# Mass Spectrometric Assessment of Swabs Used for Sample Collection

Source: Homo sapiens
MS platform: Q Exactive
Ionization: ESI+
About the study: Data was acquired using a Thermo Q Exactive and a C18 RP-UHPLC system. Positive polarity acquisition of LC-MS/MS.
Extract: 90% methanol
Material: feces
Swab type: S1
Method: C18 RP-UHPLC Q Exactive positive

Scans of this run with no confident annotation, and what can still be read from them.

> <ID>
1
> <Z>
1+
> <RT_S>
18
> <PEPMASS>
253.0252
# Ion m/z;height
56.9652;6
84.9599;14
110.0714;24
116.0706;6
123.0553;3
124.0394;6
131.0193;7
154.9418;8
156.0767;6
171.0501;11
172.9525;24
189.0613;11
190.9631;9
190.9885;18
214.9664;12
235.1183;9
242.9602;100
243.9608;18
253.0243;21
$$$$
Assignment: Unknown.

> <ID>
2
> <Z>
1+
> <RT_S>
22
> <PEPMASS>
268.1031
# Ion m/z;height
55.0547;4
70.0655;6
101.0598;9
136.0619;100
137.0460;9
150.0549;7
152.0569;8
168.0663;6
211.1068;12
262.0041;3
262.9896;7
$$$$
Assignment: [M+H]+ of C10H13N5O4; probably Adenosine, Nc1ncnc2c1ncn2C1OC(CO)C(O)C1O or a near isomer. Confidence 0.80.
Possible structures for C10H13N5O4 [M+H]+ (probability): 0.44 Adenosine, Nc1ncnc2c1ncn2C1OC(CO)C(O)C1O | 0.56 something else
Annotated peaks: 70.0655: C4H8N+ | 101.0598: C5H9O2+ | 136.0619: C5H6N5+ | 137.0460: C5H5N4O+ | 150.0549: C8H8NO2+ | 152.0569: C5H6N5O+ | 168.0663: C8H10NO3+ | 211.1068: C8H13N5O2+•

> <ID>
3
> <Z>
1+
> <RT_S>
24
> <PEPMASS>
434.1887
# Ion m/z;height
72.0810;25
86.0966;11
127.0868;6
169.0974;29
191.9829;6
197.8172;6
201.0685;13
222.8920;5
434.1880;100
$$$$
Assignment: Likely formula C17H31N5O4S2 ([M+H]+, ion C17H32N5O4S2+). This scan alone may not settle the call. Confidence 0.80.
Annotated peaks: 72.0810: C4H10N+ | 86.0966: C5H12N+ | 127.0868: C6H11N2O+ | 169.0974: C8H13N2O2+ | 201.0685: C8H13N2O2S+ | 434.1880: C17H32N5O4S2+ (precursor)

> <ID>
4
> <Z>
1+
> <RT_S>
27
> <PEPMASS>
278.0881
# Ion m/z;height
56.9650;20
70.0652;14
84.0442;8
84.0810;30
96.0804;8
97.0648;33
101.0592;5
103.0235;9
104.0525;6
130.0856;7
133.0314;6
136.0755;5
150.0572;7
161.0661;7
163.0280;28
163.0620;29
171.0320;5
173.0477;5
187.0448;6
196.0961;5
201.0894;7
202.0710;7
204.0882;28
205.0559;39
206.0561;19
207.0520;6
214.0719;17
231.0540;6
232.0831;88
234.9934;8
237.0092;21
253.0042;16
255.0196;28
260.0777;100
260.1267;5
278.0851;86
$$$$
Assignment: Losses from the precursor: H2O to 260.0777, CH2O2 to 232.0831, CH2O2 + H2O to 214.0719, C2H2O3 to 204.0882. Small ions: 97.0648 C6H9O+, 96.0804 C6H10N+, 84.0810 C5H10N+, 84.0442 C4H6NO+, 70.0652 C4H8N+.

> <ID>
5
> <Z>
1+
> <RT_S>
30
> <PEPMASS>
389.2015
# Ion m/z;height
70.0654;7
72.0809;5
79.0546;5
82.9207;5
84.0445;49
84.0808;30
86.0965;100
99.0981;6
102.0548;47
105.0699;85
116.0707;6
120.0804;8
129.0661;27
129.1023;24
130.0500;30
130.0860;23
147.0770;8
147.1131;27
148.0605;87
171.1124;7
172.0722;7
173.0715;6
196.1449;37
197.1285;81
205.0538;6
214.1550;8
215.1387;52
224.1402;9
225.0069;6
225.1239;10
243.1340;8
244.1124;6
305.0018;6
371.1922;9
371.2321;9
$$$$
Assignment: [M+H]+ of C16H28N4O7; a weak lead is Gln-Leu-Glu, CC(C)CC(NC(=O)C(N)CCC(N)=O)C(=O)NC(CCC(=O)O)C(=O)O or something close to it. Confidence 0.52.
Annotated peaks: 70.0654: C4H8N+ | 72.0809: C4H10N+ | 79.0546: C6H7+ | 84.0445: C4H6NO+ | 84.0808: C5H10N+ | 86.0965: C5H12N+ | 102.0548: C4H8NO2+ | 105.0699: C8H9+ | 116.0707: C5H10NO2+ | 120.0804: C8H10N+ | 129.0661: C5H9N2O2+ | 129.1023: C6H13N2O+ | 130.0500: C5H8NO3+ | 130.0860: C6H12NO2+ | 147.0770: C5H11N2O3+ | 147.1131: C6H15N2O2+ | 148.0605: C5H10NO4+ | 171.1124: C8H15N2O2+ | 172.0722: C6H10N3O3+ | 173.0715: C10H9N2O+ | 196.1449: C10H18N3O+ | 197.1285: C10H17N2O2+ | 214.1550: C10H20N3O2+ | 215.1387: C10H19N2O3+ | 224.1402: C11H18N3O2+ | 225.1239: C11H17N2O3+ | 243.1340: C11H19N2O4+ | 371.1922: C16H27N4O6+

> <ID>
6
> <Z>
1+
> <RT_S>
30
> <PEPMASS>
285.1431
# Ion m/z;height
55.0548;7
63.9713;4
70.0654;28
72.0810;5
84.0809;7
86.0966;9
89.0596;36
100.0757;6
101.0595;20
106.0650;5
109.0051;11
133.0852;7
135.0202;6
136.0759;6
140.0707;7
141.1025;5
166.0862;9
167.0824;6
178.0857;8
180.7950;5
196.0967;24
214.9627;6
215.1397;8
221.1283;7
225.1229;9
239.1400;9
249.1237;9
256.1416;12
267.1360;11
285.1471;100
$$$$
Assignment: Ranked ion formulas (unconfirmed): C13H21N2O5+ (86% of fragment height). If right, neutral C13H20N2O5, [M+H]+. If C13H21N2O5+: fragment formulas: 249.1237 C13H17N2O3+, 239.1400 C12H19N2O3+, 225.1229 C11H17N2O3+, 221.1283 C12H17N2O2+, 215.1397 C10H19N2O3+, 196.0967 C10H14NO3+, 178.0857 C10H12NO2+, 167.0824 C8H11N2O2+, 166.0862 C9H12NO2+, 141.1025 C7H13N2O+, 140.0707 C7H10NO2+, 136.0759 C8H10NO+, 106.0650 C7H8N+, 101.0595 C5H9O2+, 100.0757 C5H10NO+, 89.0596 C4H9O2+, 86.0966 C5H12N+, 84.0809 C5H10N+, 72.0810 C4H10N+, 70.0654 C4H8N+, 55.0548 C4H7+. Losses from the precursor: C2H4O2 to 225.1229, CH2O2 + H2O to 221.1283.

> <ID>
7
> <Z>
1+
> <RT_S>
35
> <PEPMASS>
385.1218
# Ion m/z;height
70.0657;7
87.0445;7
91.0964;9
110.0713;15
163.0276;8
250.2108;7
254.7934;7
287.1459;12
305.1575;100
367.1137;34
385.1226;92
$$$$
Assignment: Likely hexaethylene glycol monophosphate, O=P(O)(O)OCCOCCOCCOCCOCCOCCO (C12H27O10P, [M+Na]+). Confidence 0.71.
Possible structures for C12H27O10P [M+Na]+ (probability): 0.71 hexaethylene glycol monophosphate, O=P(O)(O)OCCOCCOCCOCCOCCOCCO | 0.29 something else
Annotated peaks: 87.0445: C4H7O2+ | 287.1459: C12H24NaO6+ | 305.1575: C12H26NaO7+ | 367.1137: C12H25NaO9P+ | 385.1226: C12H27NaO10P+ (precursor)

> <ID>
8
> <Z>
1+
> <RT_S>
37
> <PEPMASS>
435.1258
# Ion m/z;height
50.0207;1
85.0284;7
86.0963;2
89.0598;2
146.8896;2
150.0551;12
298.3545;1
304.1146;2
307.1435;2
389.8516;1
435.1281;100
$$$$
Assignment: Small ions: 89.0598 C4H9O2+, 86.0963 C5H12N+, 85.0284 C4H5O2+.

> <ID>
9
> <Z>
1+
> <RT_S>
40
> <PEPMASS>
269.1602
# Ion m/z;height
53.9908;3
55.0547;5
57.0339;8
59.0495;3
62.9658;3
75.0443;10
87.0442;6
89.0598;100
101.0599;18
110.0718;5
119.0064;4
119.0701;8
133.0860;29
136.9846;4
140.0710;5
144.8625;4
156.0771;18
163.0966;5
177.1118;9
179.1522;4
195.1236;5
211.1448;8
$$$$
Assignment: Ranked ion formulas (unconfirmed): C12H21N4O3+ (78% of fragment height). If right, neutral C12H20N4O3, [M+H]+. If C12H21N4O3+: fragments: 211.1448 C11H19N2O2+, 195.1236 C9H15N4O+, 156.0771 C6H10N3O2+, 140.0710 C7H10NO2+, 119.0701 C5H11O3+, 110.0718 C5H8N3+, 101.0599 C5H9O2+, 87.0442 C4H7O2+, 75.0443 C3H7O2+, 57.0339 C3H5O+, 55.0547 C4H7+.

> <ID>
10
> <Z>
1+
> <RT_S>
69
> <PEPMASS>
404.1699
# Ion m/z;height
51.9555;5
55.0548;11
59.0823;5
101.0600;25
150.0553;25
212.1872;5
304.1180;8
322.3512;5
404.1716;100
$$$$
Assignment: Best ion formula, uncertain: C21H26NO7+. Confidence 0.69.
Annotated peaks: 55.0548: C4H7+ | 101.0600: C5H9O2+ | 150.0553: C8H8NO2+ | 304.1180: C16H18NO5+ | 404.1716: C21H26NO7+ (precursor)

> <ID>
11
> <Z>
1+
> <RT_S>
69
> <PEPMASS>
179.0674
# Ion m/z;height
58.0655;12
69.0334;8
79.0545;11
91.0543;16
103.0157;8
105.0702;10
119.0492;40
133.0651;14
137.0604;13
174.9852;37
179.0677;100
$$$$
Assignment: Best ion formula, uncertain: C8H12NaO3+. This ion alone may not settle the call. Confidence 0.74.
Annotated peaks: 69.0334: C4H5O+ | 79.0545: C6H7+ | 91.0543: C7H7+ | 103.0157: C5H4NaO+ | 105.0702: C8H9+ | 119.0492: C8H7O+ | 137.0604: C8H9O2+ | 179.0677: C8H12NaO3+ (precursor)

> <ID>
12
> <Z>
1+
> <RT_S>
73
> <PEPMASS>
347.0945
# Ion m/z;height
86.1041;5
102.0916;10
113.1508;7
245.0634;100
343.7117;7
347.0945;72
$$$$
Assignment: Best ion formula, uncertain: C12H20NaO10+. Confidence 0.52.
Annotated peaks: 245.0634: C8H14NaO7+ | 347.0945: C12H20NaO10+ (precursor)

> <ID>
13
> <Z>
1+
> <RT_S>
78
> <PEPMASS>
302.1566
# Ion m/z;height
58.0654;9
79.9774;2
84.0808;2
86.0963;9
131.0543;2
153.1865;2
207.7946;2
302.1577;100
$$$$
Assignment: Likely formula C12H25NO6 ([M+Na]+, ion C12H25NNaO6+). This ion alone may not settle the call. Confidence 0.89.
Annotated peaks: 58.0654: C3H8N+ | 84.0808: C5H10N+ | 86.0963: C5H12N+ | 302.1577: C12H25NNaO6+ (precursor)

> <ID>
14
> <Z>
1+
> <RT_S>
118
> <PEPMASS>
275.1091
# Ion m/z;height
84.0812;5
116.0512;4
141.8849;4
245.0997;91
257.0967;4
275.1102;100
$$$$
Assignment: Ranked ion formulas (unconfirmed): C10H20NaO7+ (54% of fragment height). Losses from the precursor: CH2O to 245.0997.

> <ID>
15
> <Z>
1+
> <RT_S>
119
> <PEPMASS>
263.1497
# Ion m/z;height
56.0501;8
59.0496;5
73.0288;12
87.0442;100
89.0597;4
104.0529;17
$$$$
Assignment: Ranked ion formulas (unconfirmed): C13H19N4O2+ (78% of fragment height). If C13H19N4O2+: fragment formulas: 87.0442 C4H7O2+, 73.0288 C3H5O2+, 59.0496 C3H7O+, 56.0501 C3H6N+.

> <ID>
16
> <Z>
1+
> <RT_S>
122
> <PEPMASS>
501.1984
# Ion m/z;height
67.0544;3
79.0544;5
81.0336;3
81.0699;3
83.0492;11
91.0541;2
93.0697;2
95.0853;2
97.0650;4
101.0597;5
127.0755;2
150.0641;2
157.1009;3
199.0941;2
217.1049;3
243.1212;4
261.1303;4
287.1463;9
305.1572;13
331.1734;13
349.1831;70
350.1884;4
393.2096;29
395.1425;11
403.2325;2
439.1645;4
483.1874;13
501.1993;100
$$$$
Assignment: Ranked ion formulas (unconfirmed): C19H34N4NaO8S+ (100% of fragment height); C25H33N4O3S2+ (100% of fragment height). Losses from the precursor: H2O to 483.1874. Small ions: 101.0597 C5H9O2+, 97.0650 C6H9O+, 83.0492 C5H7O+, 79.0544 C6H7+.
